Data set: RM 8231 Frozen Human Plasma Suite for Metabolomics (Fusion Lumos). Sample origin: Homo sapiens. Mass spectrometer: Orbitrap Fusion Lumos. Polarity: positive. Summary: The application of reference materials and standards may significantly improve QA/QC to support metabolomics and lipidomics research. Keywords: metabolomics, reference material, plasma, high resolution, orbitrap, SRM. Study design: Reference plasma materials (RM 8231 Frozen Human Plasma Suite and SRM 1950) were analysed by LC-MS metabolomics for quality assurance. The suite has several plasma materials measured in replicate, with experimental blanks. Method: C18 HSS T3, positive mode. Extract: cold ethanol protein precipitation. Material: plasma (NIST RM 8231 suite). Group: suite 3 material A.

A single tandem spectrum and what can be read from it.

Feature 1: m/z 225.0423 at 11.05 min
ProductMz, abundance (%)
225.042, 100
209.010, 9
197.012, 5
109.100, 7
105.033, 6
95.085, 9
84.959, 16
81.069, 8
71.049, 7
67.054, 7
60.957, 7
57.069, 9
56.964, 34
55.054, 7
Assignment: Probably not a sample metabolite as such: calcium adduct ion, CaC9H13O4+. A better scan would help confirm this. (p = 0.75)
